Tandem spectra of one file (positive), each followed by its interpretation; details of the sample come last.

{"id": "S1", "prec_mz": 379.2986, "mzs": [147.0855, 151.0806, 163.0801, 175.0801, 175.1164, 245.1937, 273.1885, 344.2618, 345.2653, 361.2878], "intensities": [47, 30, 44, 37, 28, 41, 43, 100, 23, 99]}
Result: Neutral losses: H2O to 361.2878, H2O + NH3 to 344.2618. Ion formula probably C22H39N2O3+. Much of the strong signal is not assigned to this ion. Eluted at 302 s.

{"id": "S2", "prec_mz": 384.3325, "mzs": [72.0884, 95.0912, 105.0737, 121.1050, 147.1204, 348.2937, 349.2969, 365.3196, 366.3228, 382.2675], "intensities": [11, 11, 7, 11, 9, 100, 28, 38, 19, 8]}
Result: Not annotated. Eluted at 308 s.

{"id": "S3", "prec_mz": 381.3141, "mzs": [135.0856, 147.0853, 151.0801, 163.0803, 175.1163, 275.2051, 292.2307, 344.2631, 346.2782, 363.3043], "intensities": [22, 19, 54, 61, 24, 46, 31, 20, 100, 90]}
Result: Neutral losses: H2O to 363.3043, H2O + NH3 to 346.2782. Ion formula probably C22H41N2O3+. This scan alone may not settle the call. Eluted at 317 s.

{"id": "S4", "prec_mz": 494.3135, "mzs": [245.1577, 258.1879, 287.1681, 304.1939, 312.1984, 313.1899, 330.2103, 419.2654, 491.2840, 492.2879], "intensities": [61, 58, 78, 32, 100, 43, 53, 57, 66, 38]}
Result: Ion formula probably C27H44NO7+. This spectrum alone may not be enough to confirm it. Eluted at 283 s.

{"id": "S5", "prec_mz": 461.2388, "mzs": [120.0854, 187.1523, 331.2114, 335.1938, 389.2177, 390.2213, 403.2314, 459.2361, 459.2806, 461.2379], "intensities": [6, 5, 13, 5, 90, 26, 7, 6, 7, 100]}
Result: Ion formula probably C20H38NaO10+. Eluted at 277 s.
Structure candidates for C20H38O10 [M+Na]+, most likely first: C=CCOCCOCCOCCOCCOCCOCCOCCOCCC(=O)O 0.47; other 0.53

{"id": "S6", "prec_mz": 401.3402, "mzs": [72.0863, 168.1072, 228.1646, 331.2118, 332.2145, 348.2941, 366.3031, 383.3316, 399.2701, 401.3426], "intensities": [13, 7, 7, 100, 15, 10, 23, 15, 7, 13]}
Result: Neutral losses: H2O to 383.3316, H2O + NH3 to 366.3031. The ion is C22H45N2O4+. This scan alone may not settle the call. Much of the strong signal is not assigned to this ion. Eluted at 286 s.

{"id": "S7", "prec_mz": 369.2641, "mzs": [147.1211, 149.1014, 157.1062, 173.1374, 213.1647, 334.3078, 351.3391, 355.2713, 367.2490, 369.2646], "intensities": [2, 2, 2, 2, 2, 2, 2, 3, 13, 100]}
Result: Ion formula probably C21H37O5+. Another ion of the same compound would help confirm this. Eluted at 331 s.

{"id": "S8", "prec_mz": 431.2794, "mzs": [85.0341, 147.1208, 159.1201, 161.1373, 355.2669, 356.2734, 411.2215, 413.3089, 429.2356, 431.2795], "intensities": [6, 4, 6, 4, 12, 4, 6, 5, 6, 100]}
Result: Ion formula probably C24H40NaO5+. Eluted at 323 s.

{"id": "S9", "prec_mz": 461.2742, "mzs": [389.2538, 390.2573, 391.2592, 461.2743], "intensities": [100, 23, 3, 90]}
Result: [M+Na]+ of C21H42O9; a weak lead is CCCCCCOCCOCCOCCOCCOCCOCCOCCC(=O)O or something close to it. Class: Carboxylic acids and derivatives. Eluted at 287 s.
Structure candidates for C21H42O9 [M+Na]+, most likely first: CCCCCCOCCOCCOCCOCCOCCOCCOCCC(=O)O 0.38; CC(O)COC(C)COC(C)COC(C)COC(C)COC(C)COCCC(=O)O 0.17; CC(O)COC(C)COC(C)COC(C)COC(C)COC(C)COC(C)C(=O)O (in silico) 0.03; other 0.42

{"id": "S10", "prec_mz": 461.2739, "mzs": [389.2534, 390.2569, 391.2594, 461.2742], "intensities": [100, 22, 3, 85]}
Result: Likely formula C21H42O9 ([M+Na]+, ion C21H42NaO9+). Eluted at 290 s.
Structure candidates for C21H42O9 [M+Na]+, most likely first: CC(O)COC(C)COC(C)COC(C)COC(C)COC(C)COCCC(=O)O 0.24; CC(O)COC(C)COC(C)COC(C)COC(C)COC(C)COC(C)C(=O)O (in silico) 0.11; other 0.65

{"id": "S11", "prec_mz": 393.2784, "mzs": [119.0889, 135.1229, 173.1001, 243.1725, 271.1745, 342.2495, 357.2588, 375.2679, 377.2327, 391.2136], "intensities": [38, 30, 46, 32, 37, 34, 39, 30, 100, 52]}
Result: Neutral losses: H2O to 375.2679, 2 H2O to 357.2588. Ion formula probably C22H42KO3+. Another ion of the same compound would help confirm this. Much of the strong signal is not assigned to this ion. Eluted at 284 s.

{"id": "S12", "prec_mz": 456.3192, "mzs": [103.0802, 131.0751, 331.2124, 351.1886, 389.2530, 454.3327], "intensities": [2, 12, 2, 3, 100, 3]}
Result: Likely formula C21H42O9 ([M+NH4]+, ion C21H46NO9+). This scan alone may not settle the call. Eluted at 289 s.

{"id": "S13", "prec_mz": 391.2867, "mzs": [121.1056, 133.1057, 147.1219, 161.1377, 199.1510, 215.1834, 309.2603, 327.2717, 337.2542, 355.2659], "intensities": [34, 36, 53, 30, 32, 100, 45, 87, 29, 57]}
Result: Neutral losses: 2 H2O to 355.2659, 3 H2O to 337.2542, CH2O2 + H2O to 327.2717. The ion is C24H39O4+. This scan alone may not settle the call. Much of the strong signal is not assigned to this ion. Eluted at 335 s.

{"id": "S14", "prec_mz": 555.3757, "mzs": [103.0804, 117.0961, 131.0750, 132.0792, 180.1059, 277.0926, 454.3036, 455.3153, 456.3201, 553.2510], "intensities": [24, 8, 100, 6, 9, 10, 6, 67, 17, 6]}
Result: Ion formula probably C27H55O11+. Another ion of the same compound would help confirm this. Much of the strong signal is not assigned to this ion. Eluted at 329 s.

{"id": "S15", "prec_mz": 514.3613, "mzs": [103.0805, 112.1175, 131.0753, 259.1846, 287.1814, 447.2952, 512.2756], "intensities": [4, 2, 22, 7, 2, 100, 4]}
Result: Likely formula C24H48O10 ([M+NH4]+, ion C24H52NO10+). This scan alone may not settle the call. Eluted at 309 s.
Structure candidates for C24H48O10 [M+NH4]+, most likely first: CC(O)COC(C)COC(C)COC(C)COC(C)COC(C)COC(C)COC(C)C(=O)O (in silico) 0.12; other 0.88

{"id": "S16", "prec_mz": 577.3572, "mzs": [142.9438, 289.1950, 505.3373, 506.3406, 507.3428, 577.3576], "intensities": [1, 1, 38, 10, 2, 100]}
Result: Likely formula C27H54O11 ([M+Na]+, ion C27H54NaO11+). Class: Organooxygen compounds. Another ion of the same compound would help confirm this. Eluted at 326 s.

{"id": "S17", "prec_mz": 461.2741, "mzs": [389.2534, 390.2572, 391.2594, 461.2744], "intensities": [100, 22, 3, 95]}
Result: Likely formula C21H42O9 ([M+Na]+, ion C21H42NaO9+). Eluted at 288 s.
Structure candidates for C21H42O9 [M+Na]+, most likely first: CC(O)COC(C)COC(C)COC(C)COC(C)COC(C)COCCC(=O)O 0.24; CC(O)COC(C)COC(C)COC(C)COC(C)COC(C)COC(C)C(=O)O (in silico) 0.11; other 0.65

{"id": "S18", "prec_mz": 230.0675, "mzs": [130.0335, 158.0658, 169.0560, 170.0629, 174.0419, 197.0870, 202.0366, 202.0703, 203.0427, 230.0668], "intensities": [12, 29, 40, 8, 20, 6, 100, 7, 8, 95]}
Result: Neutral losses: C2H4 to 202.0366. Candidate ion formulas, none certain: C10H16NOS2+ (79% of fragment height). Eluted at 338 s.

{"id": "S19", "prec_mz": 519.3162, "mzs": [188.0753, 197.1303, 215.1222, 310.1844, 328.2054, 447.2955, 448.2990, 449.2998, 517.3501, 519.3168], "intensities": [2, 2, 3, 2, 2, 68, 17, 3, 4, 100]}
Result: Ion formula probably C24H48NaO10+. Another ion of the same compound would help confirm this. Eluted at 306 s.

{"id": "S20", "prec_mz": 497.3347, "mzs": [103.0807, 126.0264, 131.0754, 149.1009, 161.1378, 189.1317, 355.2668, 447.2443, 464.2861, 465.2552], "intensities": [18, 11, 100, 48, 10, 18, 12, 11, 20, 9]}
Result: Ion formula probably C24H49O10+. Another ion of the same compound would help confirm this. Much of the strong signal is not assigned to this ion. Eluted at 309 s.

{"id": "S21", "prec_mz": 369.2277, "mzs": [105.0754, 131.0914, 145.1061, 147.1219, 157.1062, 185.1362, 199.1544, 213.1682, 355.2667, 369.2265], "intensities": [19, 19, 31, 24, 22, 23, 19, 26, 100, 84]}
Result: Ion formula probably C18H34NaO6+. Another ion of the same compound would help confirm this. Much of the strong signal is not assigned to this ion. Eluted at 288 s.

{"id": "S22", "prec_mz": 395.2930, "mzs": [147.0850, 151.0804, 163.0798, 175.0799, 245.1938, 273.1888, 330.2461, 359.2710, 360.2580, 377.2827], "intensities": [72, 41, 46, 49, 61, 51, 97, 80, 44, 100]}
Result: Neutral losses: H2O to 377.2827, H2O + NH3 to 360.2580, 2 H2O to 359.2710. The ion is C22H39N2O4+. This scan alone may not settle the call. Much of the strong signal is not assigned to this ion. Eluted at 299 s.

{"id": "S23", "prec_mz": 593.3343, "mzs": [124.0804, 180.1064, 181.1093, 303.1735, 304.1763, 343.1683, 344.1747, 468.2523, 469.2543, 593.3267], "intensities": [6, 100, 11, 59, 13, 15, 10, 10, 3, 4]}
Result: The ion is C33H45N4O6+. Eluted at 328 s.

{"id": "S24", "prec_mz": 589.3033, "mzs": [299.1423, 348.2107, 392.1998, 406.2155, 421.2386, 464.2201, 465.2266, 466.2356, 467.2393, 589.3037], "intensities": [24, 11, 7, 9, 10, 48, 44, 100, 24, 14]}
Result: Likely formula C33H40N4O6 ([M+H]+, ion C33H41N4O6+). Class: Tetrapyrroles and derivatives. Eluted at 292 s.
Structure candidates for C33H40N4O6 [M+H]+, most likely first: CC=C1C(=CC2=NC(=Cc3[nH]c(CC4NC(=O)C(CC)=C4C)c(C)c3CCC(=O)O)C(CCC(=O)O)=C2C)NC(=O)C1C (in silico) 0.13; other 0.87

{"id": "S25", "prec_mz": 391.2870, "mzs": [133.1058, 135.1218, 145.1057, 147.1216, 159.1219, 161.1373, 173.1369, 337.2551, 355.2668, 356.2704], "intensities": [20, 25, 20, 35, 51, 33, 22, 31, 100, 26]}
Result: Neutral losses: 2 H2O to 355.2668, 3 H2O to 337.2551. Ion formula probably C24H39O4+. This scan alone may not settle the call. Much of the strong signal is not assigned to this ion. Eluted at 301 s.

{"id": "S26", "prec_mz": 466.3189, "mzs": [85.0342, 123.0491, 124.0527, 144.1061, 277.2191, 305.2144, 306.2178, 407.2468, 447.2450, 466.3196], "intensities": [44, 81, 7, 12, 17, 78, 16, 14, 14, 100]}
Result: Neutral losses: C3H9N to 407.2468. Fragment formulas: 407.2468 C23H35O6+, 305.2144 C19H29O3+, 277.2191 C18H29O2+. The ion is C26H44NO6+. Eluted at 315 s.

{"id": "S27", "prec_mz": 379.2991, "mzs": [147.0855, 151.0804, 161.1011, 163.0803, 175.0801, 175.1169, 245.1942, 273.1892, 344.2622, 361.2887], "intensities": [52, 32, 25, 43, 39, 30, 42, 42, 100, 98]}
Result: Neutral losses: H2O to 361.2887, H2O + NH3 to 344.2622. Ion formula probably C22H39N2O3+. Much of the strong signal is not assigned to this ion. Eluted at 303 s.

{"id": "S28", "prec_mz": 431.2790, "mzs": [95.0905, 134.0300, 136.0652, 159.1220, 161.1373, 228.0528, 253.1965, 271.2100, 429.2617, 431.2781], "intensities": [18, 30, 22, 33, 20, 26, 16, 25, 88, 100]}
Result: The ion is C24H40NaO5+. This scan alone may not settle the call. Eluted at 312 s.

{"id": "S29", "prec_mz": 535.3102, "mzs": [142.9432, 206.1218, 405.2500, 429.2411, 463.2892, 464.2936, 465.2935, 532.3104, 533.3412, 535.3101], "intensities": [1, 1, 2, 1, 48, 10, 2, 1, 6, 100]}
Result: Likely formula C25H46N2O8S ([M+H]+, ion C25H47N2O8S+). This scan alone may not settle the call. Eluted at 281 s.
Structure candidates for C25H46N2O8S [M+H]+, most likely first: C[N+](C)(C)CC(CC(=O)[O-])OC(=O)CCCCCCCC=CCCCCCC(=O)NCCS(=O)(=O)O (in silico) 0.16; other 0.84

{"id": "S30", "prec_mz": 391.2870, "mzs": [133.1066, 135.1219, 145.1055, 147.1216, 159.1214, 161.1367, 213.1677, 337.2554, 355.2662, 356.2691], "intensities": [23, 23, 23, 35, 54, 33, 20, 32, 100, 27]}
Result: Neutral losses: 2 H2O to 355.2662, 3 H2O to 337.2554. Ion formula probably C24H39O4+. This scan alone may not settle the call. Much of the strong signal is not assigned to this ion. Eluted at 302 s.

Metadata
Sample origin: Mus musculus
Instrument: impact
Study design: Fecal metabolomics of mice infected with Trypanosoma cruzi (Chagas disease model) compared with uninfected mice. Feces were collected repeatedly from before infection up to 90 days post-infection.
Run details: health: healthy; infection phase: post; extract: 50% methanol; method: LC-MS C18 positive ESI, maXis Impact; time: day 64 post-infection; material: feces; treatment: uninfected control; latitude and longitude as deposited: 32.84 N, 117.26 W
Keywords: Chagas, fecal, Trypanosoma cruzi
Accession: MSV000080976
